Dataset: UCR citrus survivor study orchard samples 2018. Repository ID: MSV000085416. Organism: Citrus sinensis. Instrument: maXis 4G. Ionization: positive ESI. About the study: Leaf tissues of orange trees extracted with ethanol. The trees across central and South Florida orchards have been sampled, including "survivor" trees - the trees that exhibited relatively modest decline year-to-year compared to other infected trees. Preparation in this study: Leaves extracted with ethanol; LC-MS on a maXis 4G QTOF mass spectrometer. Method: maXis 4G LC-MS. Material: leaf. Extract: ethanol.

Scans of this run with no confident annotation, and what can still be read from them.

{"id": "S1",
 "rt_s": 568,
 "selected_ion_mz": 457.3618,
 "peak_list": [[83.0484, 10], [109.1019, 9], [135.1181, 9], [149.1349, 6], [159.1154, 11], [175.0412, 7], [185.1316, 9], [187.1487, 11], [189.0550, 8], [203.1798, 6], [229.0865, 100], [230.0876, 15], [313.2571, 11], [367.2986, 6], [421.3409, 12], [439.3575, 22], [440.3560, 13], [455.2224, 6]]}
Precursor loses 2 H2O to 421.3409. Small ions: 109.1019 C8H13+. No confident formula. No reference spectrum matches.

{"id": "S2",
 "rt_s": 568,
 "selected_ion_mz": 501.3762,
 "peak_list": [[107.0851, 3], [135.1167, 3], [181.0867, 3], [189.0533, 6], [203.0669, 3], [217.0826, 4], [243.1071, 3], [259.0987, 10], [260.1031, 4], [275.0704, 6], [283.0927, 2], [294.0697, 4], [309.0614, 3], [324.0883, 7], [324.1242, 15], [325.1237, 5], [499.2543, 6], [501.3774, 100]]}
Ion formula C26H54NaO7+; adduct and structure open. This ion alone may not settle the call.

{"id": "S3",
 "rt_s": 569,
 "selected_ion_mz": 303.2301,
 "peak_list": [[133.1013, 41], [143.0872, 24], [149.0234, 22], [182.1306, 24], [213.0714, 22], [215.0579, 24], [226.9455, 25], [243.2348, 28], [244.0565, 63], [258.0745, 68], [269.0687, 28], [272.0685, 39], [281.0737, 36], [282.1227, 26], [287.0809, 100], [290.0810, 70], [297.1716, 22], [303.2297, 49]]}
Ion formula C18H32NaO2+; adduct and structure open. This ion alone may not settle the call. Some main peaks are unassigned, so the spectrum may be mixed.

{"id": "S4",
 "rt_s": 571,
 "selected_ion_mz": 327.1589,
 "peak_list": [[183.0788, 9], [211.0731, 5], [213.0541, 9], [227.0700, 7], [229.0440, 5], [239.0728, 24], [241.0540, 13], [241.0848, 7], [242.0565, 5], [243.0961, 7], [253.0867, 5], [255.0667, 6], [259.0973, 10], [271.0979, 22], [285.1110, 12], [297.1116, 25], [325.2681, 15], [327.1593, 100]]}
Ion formula C20H23O4+; adduct and structure open. A better scan would help confirm this.

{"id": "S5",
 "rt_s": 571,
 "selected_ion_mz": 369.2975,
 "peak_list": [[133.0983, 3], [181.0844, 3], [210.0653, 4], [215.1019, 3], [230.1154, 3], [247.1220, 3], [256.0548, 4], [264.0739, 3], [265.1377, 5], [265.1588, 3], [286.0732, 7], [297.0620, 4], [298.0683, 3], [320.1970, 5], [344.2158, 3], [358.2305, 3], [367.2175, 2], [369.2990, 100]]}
Ion formula C20H42NaO4+; adduct and structure open. This ion alone may not settle the call.

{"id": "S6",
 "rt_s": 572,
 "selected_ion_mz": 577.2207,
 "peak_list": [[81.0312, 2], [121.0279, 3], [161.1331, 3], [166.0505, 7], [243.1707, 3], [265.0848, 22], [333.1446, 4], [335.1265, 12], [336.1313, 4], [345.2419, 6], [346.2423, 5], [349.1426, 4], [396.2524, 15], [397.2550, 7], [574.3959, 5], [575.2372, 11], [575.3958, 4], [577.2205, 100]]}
Ion formula C34H34NaO7+; adduct and structure open. A better scan would help confirm this.

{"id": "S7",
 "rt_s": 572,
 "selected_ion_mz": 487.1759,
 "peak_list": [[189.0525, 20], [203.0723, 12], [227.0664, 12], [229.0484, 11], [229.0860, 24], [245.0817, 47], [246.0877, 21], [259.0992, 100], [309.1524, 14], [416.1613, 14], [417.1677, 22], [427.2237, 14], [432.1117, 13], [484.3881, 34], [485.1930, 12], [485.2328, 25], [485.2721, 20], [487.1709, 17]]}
Ion formula C29H27O7+; adduct and structure open. A better scan would help confirm this. Some main peaks are unassigned, so the spectrum may be mixed.

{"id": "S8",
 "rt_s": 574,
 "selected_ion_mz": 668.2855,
 "peak_list": [[257.0814, 2, "C15H13O4+"], [273.0619, 12, "C14H11NO5+•"], [286.0669, 2, "C12H14O8+•"], [288.0876, 15, "C15H14NO5+"], [289.0888, 2], [298.0708, 2, "C16H12NO5+"], [310.0715, 2, "C17H12NO5+"], [312.0879, 2, "C17H14NO5+"], [313.1441, 3, "C19H21O4+"], [324.0878, 4, "C18H14NO5+"], [340.1171, 2, "C19H18NO5+"], [345.2407, 9, "C22H33O3+"], [346.2447, 2], [354.1351, 8, "C20H20NO5+"], [381.2080, 4, "C27H27NO+•"], [427.2259, 6, "C29H31O3+"], [599.2166, 3, "C34H33NO9+•"], [668.2856, 100, "C39H42NO9+ (precursor)"]]}
Tentatively C=CC(C)(C)c1cc2c(O)c3c(c(C(C)(C)C=C)c2oc1=O)OC(C)(C)CC3c1c(OC)cc(O)c2c(=O)c3ccc(O)c(OC)c3[nH]c12 or a related isomer (C39H41NO9, [M+H]+). Likely class: Quinolines and derivatives.
Chance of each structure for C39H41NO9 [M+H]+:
  C=CC(C)(C)c1cc2c(O)c3c(c(C(C)(C)C=C)c2oc1=O)OC(C)(C)CC3c1c(OC)cc(O)c2c(=O)c3ccc(O)c(OC)c3[nH]c12 0.26
  not listed 0.74
